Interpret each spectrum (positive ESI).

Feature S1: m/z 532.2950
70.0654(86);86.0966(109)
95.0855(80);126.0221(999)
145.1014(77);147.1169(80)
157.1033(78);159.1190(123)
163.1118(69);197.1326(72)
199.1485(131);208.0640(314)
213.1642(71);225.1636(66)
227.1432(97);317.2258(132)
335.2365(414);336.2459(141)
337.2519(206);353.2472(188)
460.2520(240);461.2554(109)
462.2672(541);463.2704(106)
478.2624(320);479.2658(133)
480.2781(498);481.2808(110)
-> C26H46NO8S+; most likely C26H45NO8S as [M+H]+. No structure assigned. Class: Steroids and steroid derivatives. Confidence 0.89. It comes off at 183 s.
Peak formulas, by exact mass: m/z 478.2624 C26H40NO5S+ (loss of 3 H2O) | m/z 460.2520 C26H38NO4S+ (loss of H8O4) | m/z 353.2472 C24H33O2+ (loss of C2H13NO6S) | m/z 337.2519 C24H33O+ (loss of C2H13NO7S) | m/z 335.2365 C24H31O+ (loss of C2H15NO7S) | m/z 317.2258 C24H29+ | m/z 227.1432 C16H19O+ | m/z 225.1636 C17H21+ | m/z 213.1642 C16H21+ | m/z 208.0640 C7H14NO4S+ | m/z 199.1485 C15H19+ | m/z 197.1326 C15H17+ | m/z 163.1118 C11H15O+ | m/z 147.1169 C11H15+ | m/z 145.1014 C11H13+ | m/z 126.0221 C2H8NO3S+ | m/z 95.0855 C7H11+ | m/z 86.0966 C5H12N+ | m/z 70.0654 C4H8N+
Possible structures for C26H45NO8S [M+H]+ (probability): 0.06 CC(CCC(=O)NCCS(=O)(=O)O)C1CCC2(O)C3C(O)CC4CC(O)CC(O)C4(C)C3CCC12C | 0.05 CC(CCC(=O)NCCS(=O)(=O)O)C1CCC2C3C(O)C(O)C4CC(O)CCC4(C)C3CC(O)C12C (in silico) | 0.03 CC(CCC(=O)NCCS(=O)(=O)O)C1CCC2C3C(O)CC4C(O)C(O)CCC4(C)C3CC(O)C12C | 0.86 other

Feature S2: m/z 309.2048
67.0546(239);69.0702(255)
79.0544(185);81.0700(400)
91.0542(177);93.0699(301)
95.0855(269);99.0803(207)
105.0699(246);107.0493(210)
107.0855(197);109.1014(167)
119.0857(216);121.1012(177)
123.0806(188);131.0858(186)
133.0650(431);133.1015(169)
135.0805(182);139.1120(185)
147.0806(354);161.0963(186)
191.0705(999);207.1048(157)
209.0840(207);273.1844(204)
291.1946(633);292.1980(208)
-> Best ion formula, uncertain: C18H29O4+. Confidence 0.70. It comes off at 184 s.
Peak formulas, by exact mass: m/z 291.1946 C18H27O3+ (loss of H2O) | m/z 273.1844 C18H25O2+ (loss of 2 H2O) | m/z 161.0963 C11H13O+ (loss of C7H16O3) | m/z 147.0806 C10H11O+ (loss of C8H18O3) | m/z 139.1120 C9H15O+ (loss of C9H14O3) | m/z 135.0805 C9H11O+ (loss of C9H18O3) | m/z 133.1015 C10H13+ (loss of C8H16O4) | m/z 133.0650 C9H9O+ (loss of C9H20O3) | m/z 131.0858 C10H11+ (loss of C8H18O4) | m/z 123.0806 C8H11O+ (loss of C10H18O3) | m/z 121.1012 C9H13+ (loss of C9H16O4) | m/z 119.0857 C9H11+ (loss of C9H18O4) | m/z 109.1014 C8H13+ | m/z 107.0855 C8H11+ | m/z 107.0493 C7H7O+ | m/z 105.0699 C8H9+ | m/z 99.0803 C6H11O+ | m/z 95.0855 C7H11+ | m/z 93.0699 C7H9+ | m/z 91.0542 C7H7+ | m/z 81.0700 C6H9+ | m/z 79.0544 C6H7+ | m/z 69.0702 C5H9+ | m/z 67.0546 C5H7+

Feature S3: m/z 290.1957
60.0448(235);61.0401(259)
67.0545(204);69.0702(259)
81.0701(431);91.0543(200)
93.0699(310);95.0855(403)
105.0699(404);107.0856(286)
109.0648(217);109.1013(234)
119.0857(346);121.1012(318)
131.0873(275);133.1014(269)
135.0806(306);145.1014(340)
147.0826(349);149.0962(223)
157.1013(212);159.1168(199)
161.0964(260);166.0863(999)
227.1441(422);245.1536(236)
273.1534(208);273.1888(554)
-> Best ion formula, uncertain: C14H28NO5+. This scan alone may not settle the call. Confidence 0.86. It comes off at 184 s.
Peak formulas, by exact mass: m/z 161.0964 C11H13O+ (loss of C3H15NO4) | m/z 159.1168 C12H15+ (loss of C2H13NO5) | m/z 157.1013 C12H13+ (loss of C2H15NO5) | m/z 149.0962 C10H13O+ (loss of C4H15NO4) | m/z 145.1014 C11H13+ (loss of C3H15NO5) | m/z 135.0806 C9H11O+ (loss of C5H17NO4) | m/z 133.1014 C10H13+ (loss of C4H15NO5) | m/z 121.1012 C9H13+ (loss of C5H15NO5) | m/z 119.0857 C9H11+ (loss of C5H17NO5) | m/z 109.1013 C8H13+ (loss of C6H15NO5) | m/z 109.0648 C7H9O+ (loss of C7H19NO4) | m/z 107.0856 C8H11+ (loss of C6H17NO5) | m/z 105.0699 C8H9+ (loss of C6H19NO5) | m/z 95.0855 C7H11+ (loss of C7H17NO5) | m/z 93.0699 C7H9+ (loss of C7H19NO5) | m/z 91.0543 C7H7+ (loss of C7H21NO5) | m/z 81.0701 C6H9+ | m/z 69.0702 C5H9+ | m/z 67.0545 C5H7+

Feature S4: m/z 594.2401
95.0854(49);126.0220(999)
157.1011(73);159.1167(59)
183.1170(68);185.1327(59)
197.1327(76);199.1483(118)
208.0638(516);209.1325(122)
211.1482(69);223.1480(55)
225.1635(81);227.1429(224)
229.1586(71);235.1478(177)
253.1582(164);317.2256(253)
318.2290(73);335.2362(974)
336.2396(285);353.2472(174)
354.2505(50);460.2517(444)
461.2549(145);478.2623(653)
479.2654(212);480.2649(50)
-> C26H44NO10S2+; most likely C26H43NO10S2 as [M+H]+. No structure assigned. Confidence 0.75. It comes off at 185 s.
Peak formulas, by exact mass: m/z 460.2517 C22H38NO9+ (loss of C4H6OS2) | m/z 353.2472 C24H33O2+ | m/z 335.2362 C24H31O+ | m/z 317.2256 C24H29+ | m/z 253.1582 C18H21O+ | m/z 235.1478 C18H19+ | m/z 229.1586 C16H21O+ | m/z 227.1429 C16H19O+ | m/z 225.1635 C17H21+ | m/z 223.1480 C17H19+ | m/z 211.1482 C16H19+ | m/z 209.1325 C16H17+ | m/z 208.0638 C7H14NO4S+ | m/z 199.1483 C15H19+ | m/z 197.1327 C15H17+ | m/z 185.1327 C14H17+ | m/z 183.1170 C14H15+ | m/z 159.1167 C12H15+ | m/z 157.1011 C12H13+ | m/z 126.0220 C2H8NO3S+ | m/z 95.0854 C7H11+

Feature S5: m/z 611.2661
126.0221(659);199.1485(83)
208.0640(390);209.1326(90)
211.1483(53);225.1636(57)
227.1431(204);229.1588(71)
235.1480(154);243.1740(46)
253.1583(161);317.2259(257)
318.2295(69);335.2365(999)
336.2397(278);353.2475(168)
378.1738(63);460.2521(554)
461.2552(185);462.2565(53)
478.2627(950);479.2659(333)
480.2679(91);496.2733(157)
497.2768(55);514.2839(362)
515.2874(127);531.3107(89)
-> C26H47N2O10S2+; most likely C26H43NO10S2 as [M+NH4]+. No structure assigned. Confidence 0.84. It comes off at 185 s.
Peak formulas, by exact mass: m/z 531.3107 C26H47N2O7S+ (loss of SO3) | m/z 514.2839 C26H44NO7S+ (loss of H3NO3S) | m/z 496.2733 C23H46NO6S2+ (loss of C3HNO4) | m/z 378.1738 C16H28NO9+ | m/z 243.1740 C17H23O+ | m/z 229.1588 C16H21O+ | m/z 227.1431 C16H19O+ | m/z 225.1636 C17H21+ | m/z 211.1483 C16H19+ | m/z 208.0640 C7H14NO4S+ | m/z 199.1485 C15H19+ | m/z 126.0221 C2H8NO3S+

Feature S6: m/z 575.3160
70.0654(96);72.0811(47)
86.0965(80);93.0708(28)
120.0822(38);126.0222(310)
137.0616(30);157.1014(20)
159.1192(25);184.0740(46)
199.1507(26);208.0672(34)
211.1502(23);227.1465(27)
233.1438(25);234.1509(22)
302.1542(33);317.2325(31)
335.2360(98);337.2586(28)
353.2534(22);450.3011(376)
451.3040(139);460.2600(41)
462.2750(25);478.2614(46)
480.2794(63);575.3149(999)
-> Low-mass fragments fit 157.1014 C12H13+, 93.0708 C7H9+, 86.0965 C5H12N+, 72.0811 C4H10N+, 70.0654 C4H8N+. Often a marker: 70.0654 (proline immonium); isomers are possible. It comes off at 187 s.

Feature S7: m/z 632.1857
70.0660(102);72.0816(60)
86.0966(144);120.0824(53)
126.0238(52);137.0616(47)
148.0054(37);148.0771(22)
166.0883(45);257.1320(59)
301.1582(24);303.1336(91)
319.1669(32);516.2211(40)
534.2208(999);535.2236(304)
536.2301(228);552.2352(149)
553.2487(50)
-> Low-mass fragments fit 86.0966 C5H12N+, 72.0816 C4H10N+, 70.0660 C4H8N+. It comes off at 187 s.

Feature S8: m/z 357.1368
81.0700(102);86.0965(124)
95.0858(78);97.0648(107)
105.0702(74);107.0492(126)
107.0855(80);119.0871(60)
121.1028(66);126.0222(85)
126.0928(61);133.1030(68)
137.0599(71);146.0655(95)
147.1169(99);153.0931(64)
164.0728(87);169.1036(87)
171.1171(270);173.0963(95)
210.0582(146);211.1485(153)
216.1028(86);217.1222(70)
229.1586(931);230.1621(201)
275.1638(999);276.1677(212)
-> Low-mass fragments fit 171.1171 C13H15+, 147.1169 C11H15+, 107.0855 C8H11+, 105.0702 C8H9+, 95.0858 C7H11+, 86.0965 C5H12N+, 81.0700 C6H9+. It comes off at 188 s.

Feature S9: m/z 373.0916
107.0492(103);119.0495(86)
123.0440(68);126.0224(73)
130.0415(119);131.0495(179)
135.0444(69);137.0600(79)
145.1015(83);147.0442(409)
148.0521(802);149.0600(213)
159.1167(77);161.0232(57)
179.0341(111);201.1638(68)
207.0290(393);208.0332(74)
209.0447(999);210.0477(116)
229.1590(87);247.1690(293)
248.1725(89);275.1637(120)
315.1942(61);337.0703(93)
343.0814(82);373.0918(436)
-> [M+H]+ of C19H16O8; a weak lead is COc1c2c(cc3ccc(=O)oc13)OC(c1ccc(O)c(O)c1)C(CO)O2 or something close to it. Confidence 0.52. It comes off at 188 s.
Peak formulas, by exact mass: m/z 373.0918 precursor | m/z 343.0814 C18H15O7+ (loss of CH2O) | m/z 337.0703 C19H13O6+ (loss of 2 H2O) | m/z 209.0447 C10H9O5+ (loss of C9H8O3) | m/z 207.0290 C10H7O5+ (loss of C9H10O3) | m/z 179.0341 C9H7O4+ (loss of C10H10O4) | m/z 161.0232 C9H5O3+ | m/z 149.0600 C9H9O2+ | m/z 148.0521 C9H8O2+• | m/z 147.0442 C9H7O2+ | m/z 145.1015 C11H13+ | m/z 137.0600 C8H9O2+ | m/z 135.0444 C8H7O2+ | m/z 131.0495 C9H7O+ | m/z 130.0415 C9H6O+• | m/z 123.0440 C7H7O2+ | m/z 119.0495 C8H7O+ | m/z 107.0492 C7H7O+
Possible structures for C19H16O8 [M+H]+ (probability): 0.10 COc1c2c(cc3ccc(=O)oc13)OC(c1ccc(O)c(O)c1)C(CO)O2 | 0.06 COc1cc2ccc(=O)oc2c2c1OC(c1ccc(O)c(O)c1)C(CO)O2 (in silico) | 0.04 COc1cc2ccc(=O)oc2c2c1OC(CO)C(c1ccc(O)c(O)c1)O2 (in silico) | 0.80 other

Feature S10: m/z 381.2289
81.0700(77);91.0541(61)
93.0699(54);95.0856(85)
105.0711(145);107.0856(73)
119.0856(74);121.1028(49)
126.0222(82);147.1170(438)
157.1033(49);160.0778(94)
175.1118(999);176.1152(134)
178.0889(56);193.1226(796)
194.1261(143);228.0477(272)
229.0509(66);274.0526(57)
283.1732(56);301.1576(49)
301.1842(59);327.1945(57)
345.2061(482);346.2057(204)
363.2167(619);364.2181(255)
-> C21H33O6+; most likely C21H32O6 as [M+H]+. No structure assigned. Confidence 0.75. It comes off at 188 s.
Peak formulas, by exact mass: m/z 363.2167 C21H31O5+ (loss of H2O) | m/z 345.2061 C21H29O4+ (loss of 2 H2O) | m/z 327.1945 C21H27O3+ (loss of 3 H2O) | m/z 193.1226 C12H17O2+ (loss of C9H16O4) | m/z 175.1118 C12H15O+ | m/z 147.1170 C11H15+ | m/z 119.0856 C9H11+ | m/z 107.0856 C8H11+ | m/z 105.0711 C8H9+ | m/z 95.0856 C7H11+ | m/z 93.0699 C7H9+ | m/z 91.0541 C7H7+ | m/z 81.0700 C6H9+

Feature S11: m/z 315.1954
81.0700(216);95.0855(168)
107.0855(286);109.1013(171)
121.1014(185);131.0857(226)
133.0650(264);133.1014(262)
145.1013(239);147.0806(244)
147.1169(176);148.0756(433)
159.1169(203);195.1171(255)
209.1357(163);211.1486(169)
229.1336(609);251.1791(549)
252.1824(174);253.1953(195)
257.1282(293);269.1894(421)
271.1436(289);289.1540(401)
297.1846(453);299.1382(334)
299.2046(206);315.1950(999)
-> Ion formula C20H27O3+; adduct and structure open. Confidence 0.99. It comes off at 189 s.
Peak formulas, by exact mass: m/z 315.1950 precursor | m/z 297.1846 C20H25O2+ (loss of H2O) | m/z 269.1894 C19H25O+ (loss of CH2O2) | m/z 253.1953 C19H25+ (loss of CH2O3) | m/z 251.1791 C19H23+ (loss of CH2O2 + H2O) | m/z 211.1486 C16H19+ (loss of C4H8O3) | m/z 195.1171 C15H15+ (loss of C5H12O3) | m/z 159.1169 C12H15+ (loss of C8H12O3) | m/z 147.1169 C11H15+ (loss of C9H12O3) | m/z 147.0806 C10H11O+ (loss of C10H16O2) | m/z 145.1013 C11H13+ (loss of C9H14O3) | m/z 133.1014 C10H13+ (loss of C10H14O3) | m/z 133.0650 C9H9O+ (loss of C11H18O2) | m/z 131.0857 C10H11+ (loss of C10H16O3) | m/z 121.1014 C9H13+ (loss of C11H14O3) | m/z 109.1013 C8H13+ | m/z 107.0855 C8H11+ | m/z 95.0855 C7H11+ | m/z 81.0700 C6H9+

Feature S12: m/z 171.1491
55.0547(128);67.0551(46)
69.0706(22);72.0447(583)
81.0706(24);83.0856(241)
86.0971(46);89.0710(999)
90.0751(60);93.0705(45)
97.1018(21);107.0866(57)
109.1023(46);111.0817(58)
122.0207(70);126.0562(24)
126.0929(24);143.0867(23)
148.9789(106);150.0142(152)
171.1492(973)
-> Tentatively 3-Cyclohexyl-1,1-dimethylurea, CN(C)C(=O)NC1CCCCC1 (C9H18N2O, [M+H]+). Confidence 0.62. It comes off at 189 s.
Peak formulas, by exact mass: m/z 171.1492 precursor | m/z 111.0817 C7H11O+ (loss of C2H8N2) | m/z 109.1023 C8H13+ (loss of CH6N2O) | m/z 107.0866 C8H11+ (loss of CH8N2O) | m/z 93.0705 C7H9+ (loss of C2H10N2O) | m/z 89.0710 C3H9N2O+ (loss of C6H10) | m/z 86.0971 C5H12N+ (loss of C4H7NO) | m/z 83.0856 C6H11+ (loss of C3H8N2O) | m/z 72.0447 C3H6NO+ (loss of C6H13N) | m/z 67.0551 C5H7+ (loss of C4H12N2O) | m/z 55.0547 C4H7+ (loss of C5H12N2O)
Possible structures for C9H18N2O [M+H]+ (probability): 0.62 3-Cyclohexyl-1,1-dimethylurea, CN(C)C(=O)NC1CCCCC1 | 0.38 other

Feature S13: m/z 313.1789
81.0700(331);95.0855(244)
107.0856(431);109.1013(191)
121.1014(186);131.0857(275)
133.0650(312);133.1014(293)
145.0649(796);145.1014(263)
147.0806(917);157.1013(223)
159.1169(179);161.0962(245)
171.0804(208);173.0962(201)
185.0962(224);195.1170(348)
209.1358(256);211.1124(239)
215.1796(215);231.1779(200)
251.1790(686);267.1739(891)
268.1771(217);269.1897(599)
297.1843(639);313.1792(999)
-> Best ion formula, uncertain: C20H25O3+. Confidence 0.78. It comes off at 189 s.
Peak formulas, by exact mass: m/z 313.1792 precursor | m/z 269.1897 C19H25O+ (loss of CO2) | m/z 267.1739 C19H23O+ (loss of CH2O2) | m/z 251.1790 C19H23+ (loss of CH2O3) | m/z 215.1796 C16H23+ (loss of C4H2O3) | m/z 211.1124 C15H15O+ (loss of C5H10O2) | m/z 195.1170 C15H15+ (loss of C5H10O3) | m/z 185.0962 C13H13O+ (loss of C7H12O2) | m/z 173.0962 C12H13O+ (loss of C8H12O2) | m/z 171.0804 C12H11O+ (loss of C8H14O2) | m/z 161.0962 C11H13O+ (loss of C9H12O2) | m/z 159.1169 C12H15+ (loss of C8H10O3) | m/z 157.1013 C12H13+ (loss of C8H12O3) | m/z 147.0806 C10H11O+ (loss of C10H14O2) | m/z 145.1014 C11H13+ (loss of C9H12O3) | m/z 145.0649 C10H9O+ (loss of C10H16O2) | m/z 133.1014 C10H13+ (loss of C10H12O3) | m/z 133.0650 C9H9O+ (loss of C11H16O2) | m/z 131.0857 C10H11+ (loss of C10H14O3) | m/z 121.1014 C9H13+ (loss of C11H12O3) | m/z 109.1013 C8H13+ | m/z 107.0856 C8H11+ | m/z 95.0855 C7H11+ | m/z 81.0700 C6H9+

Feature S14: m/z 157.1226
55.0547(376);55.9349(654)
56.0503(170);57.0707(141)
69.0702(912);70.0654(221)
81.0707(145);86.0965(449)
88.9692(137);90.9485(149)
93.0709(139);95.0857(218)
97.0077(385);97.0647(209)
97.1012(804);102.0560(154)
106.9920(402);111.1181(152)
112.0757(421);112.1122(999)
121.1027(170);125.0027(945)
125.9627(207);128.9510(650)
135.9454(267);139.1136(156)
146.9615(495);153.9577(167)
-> Losses from the precursor: 2 H2O to 121.1027, CH2O2 to 111.1181, C2H4O2 to 97.1012. Low-mass fragments fit 112.1122 C7H14N+, 97.1012 C7H13+, 95.0857 C7H11+, 86.0965 C5H12N+, 81.0707 C6H9+, 69.0702 C5H9+, 57.0707 C4H9+, 55.0547 C4H7+. Often a marker: 86.0965 (leucine or isoleucine immonium); isomers are possible. It comes off at 190 s.

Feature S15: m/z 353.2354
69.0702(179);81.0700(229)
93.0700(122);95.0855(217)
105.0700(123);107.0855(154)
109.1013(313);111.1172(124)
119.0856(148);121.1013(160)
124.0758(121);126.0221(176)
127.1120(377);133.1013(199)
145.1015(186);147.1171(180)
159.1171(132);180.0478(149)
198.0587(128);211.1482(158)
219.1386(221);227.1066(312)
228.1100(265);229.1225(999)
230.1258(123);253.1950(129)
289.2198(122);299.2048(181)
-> Losses from the precursor: 3 H2O to 299.2048, CH2O2 + H2O to 289.2198. Low-mass fragments fit 159.1171 C12H15+, 147.1171 C11H15+, 145.1015 C11H13+, 133.1013 C10H13+, 121.1013 C9H13+, 119.0856 C9H11+, 111.1172 C8H15+, 109.1013 C8H13+, 107.0855 C8H11+, 105.0700 C8H9+, 95.0855 C7H11+, 93.0700 C7H9+, 81.0700 C6H9+, 69.0702 C5H9+. It comes off at 190 s.

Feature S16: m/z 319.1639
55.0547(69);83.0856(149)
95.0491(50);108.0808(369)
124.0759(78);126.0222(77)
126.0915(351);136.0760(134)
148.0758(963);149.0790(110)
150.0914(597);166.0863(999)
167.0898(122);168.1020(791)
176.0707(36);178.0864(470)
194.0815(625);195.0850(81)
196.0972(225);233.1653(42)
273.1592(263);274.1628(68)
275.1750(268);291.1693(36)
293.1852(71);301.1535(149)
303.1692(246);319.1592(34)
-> C17H23N2O4+; most likely C17H22N2O4 as [M+H]+. No structure assigned. Confidence 0.82. It comes off at 190 s.
Peak formulas, by exact mass: m/z 301.1535 C17H21N2O3+ (loss of H2O) | m/z 275.1750 C16H23N2O2+ (loss of CO2) | m/z 273.1592 C16H21N2O2+ (loss of CH2O2) | m/z 233.1653 C14H21N2O+ (loss of C3H2O3) | m/z 196.0972 C10H14NO3+ (loss of C7H9NO) | m/z 194.0815 C10H12NO3+ (loss of C7H11NO) | m/z 178.0864 C10H12NO2+ (loss of C7H11NO2) | m/z 168.1020 C9H14NO2+ (loss of C8H9NO2) | m/z 166.0863 C9H12NO2+ (loss of C8H11NO2) | m/z 150.0914 C9H12NO+ (loss of C8H11NO3) | m/z 148.0758 C9H10NO+ (loss of C8H13NO3) | m/z 136.0760 C8H10NO+ (loss of C9H13NO3) | m/z 126.0915 C7H12NO+ (loss of C10H11NO3) | m/z 124.0759 C7H10NO+ (loss of C10H13NO3) | m/z 108.0808 C7H10N+ | m/z 95.0491 C6H7O+ | m/z 83.0856 C6H11+ | m/z 55.0547 C4H7+

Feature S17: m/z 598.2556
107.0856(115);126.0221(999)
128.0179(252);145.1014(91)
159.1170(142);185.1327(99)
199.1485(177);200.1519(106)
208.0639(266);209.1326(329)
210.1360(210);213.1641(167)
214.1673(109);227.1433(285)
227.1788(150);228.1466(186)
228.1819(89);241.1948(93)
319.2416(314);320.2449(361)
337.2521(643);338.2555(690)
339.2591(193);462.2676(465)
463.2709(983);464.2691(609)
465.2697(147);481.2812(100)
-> Low-mass fragments fit 159.1170 C12H15+, 145.1014 C11H13+, 107.0856 C8H11+. It comes off at 190 s.

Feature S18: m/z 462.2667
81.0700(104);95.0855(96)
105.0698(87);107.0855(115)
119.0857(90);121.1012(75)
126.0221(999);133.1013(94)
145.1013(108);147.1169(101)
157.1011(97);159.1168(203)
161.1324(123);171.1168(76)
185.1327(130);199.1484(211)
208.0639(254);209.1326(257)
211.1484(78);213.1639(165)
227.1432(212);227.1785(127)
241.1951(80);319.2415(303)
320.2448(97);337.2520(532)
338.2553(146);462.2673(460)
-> Best ion formula, uncertain: C26H40NO4S+. Confidence 0.64. It comes off at 191 s.
Peak formulas, by exact mass: m/z 462.2673 precursor | m/z 337.2520 C24H33O+ (loss of C2H7NO3S) | m/z 319.2415 C24H31+ (loss of C2H9NO4S) | m/z 241.1951 C18H25+ | m/z 227.1785 C17H23+ | m/z 227.1432 C16H19O+ | m/z 213.1639 C16H21+ | m/z 211.1484 C16H19+ | m/z 209.1326 C16H17+ | m/z 208.0639 C7H14NO4S+ | m/z 199.1484 C15H19+ | m/z 185.1327 C14H17+ | m/z 171.1168 C13H15+ | m/z 161.1324 C12H17+ | m/z 159.1168 C12H15+ | m/z 157.1011 C12H13+ | m/z 147.1169 C11H15+ | m/z 145.1013 C11H13+ | m/z 133.1013 C10H13+ | m/z 126.0221 C2H8NO3S+ | m/z 121.1012 C9H13+ | m/z 119.0857 C9H11+ | m/z 107.0855 C8H11+ | m/z 105.0698 C8H9+ | m/z 95.0855 C7H11+ | m/z 81.0700 C6H9+

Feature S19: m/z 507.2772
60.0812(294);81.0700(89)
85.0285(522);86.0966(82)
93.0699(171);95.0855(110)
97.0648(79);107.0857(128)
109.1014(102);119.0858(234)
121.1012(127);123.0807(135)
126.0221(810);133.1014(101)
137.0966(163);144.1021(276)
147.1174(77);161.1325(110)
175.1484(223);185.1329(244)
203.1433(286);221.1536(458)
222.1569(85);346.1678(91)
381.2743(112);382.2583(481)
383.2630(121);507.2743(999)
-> C23H43N2O8S+; most likely C23H42N2O8S as [M+H]+. No structure assigned. Confidence 0.78. It comes off at 191 s.
Peak formulas, by exact mass: m/z 507.2743 precursor | m/z 382.2583 C21H36NO5+ (loss of C2H7NO3S) | m/z 381.2743 C21H37N2O4+ (loss of C2H6O4S) | m/z 346.1678 C16H28NO5S+ (loss of C7H15NO3) | m/z 221.1536 C14H21O2+ | m/z 203.1433 C14H19O+ | m/z 185.1329 C14H17+ | m/z 175.1484 C13H19+ | m/z 161.1325 C12H17+ | m/z 147.1174 C11H15+ | m/z 144.1021 C7H14NO2+ | m/z 137.0966 C9H13O+ | m/z 133.1014 C10H13+ | m/z 126.0221 C2H8NO3S+ | m/z 123.0807 C8H11O+ | m/z 121.1012 C9H13+ | m/z 119.0858 C9H11+ | m/z 109.1014 C8H13+ | m/z 107.0857 C8H11+ | m/z 97.0648 C6H9O+ | m/z 95.0855 C7H11+ | m/z 93.0699 C7H9+ | m/z 86.0966 C5H12N+ | m/z 85.0285 C4H5O2+ | m/z 81.0700 C6H9+ | m/z 60.0812 C3H10N+
Possible structures for C23H42N2O8S [M+H]+ (probability): 0.11 C[N+](C)(C)CC(CC(=O)[O-])OC(=O)CCCCCCCC=CCCCC(=O)NCCS(=O)(=O)O (in silico) | 0.89 other

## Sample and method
Species: Mus musculus
MS platform: Q-Exactive
Study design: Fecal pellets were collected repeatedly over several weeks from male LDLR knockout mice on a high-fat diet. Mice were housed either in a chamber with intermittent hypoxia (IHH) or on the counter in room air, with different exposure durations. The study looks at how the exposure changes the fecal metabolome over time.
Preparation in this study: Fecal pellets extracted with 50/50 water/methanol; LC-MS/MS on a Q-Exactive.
Extract: 50/50 water/methanol
Setting: In chamber
Cage: 5
Treatment: intermittent hypoxia (IHH)
Latitude and longitude as deposited: 32.84 N, 117.26 W
Material: feces
Medium: high-fat diet
Time: collection 10
Dose: 6 weeks
Genotype: LDLR knockout
Dataset: Mouse Fecal Metabolites
MassIVE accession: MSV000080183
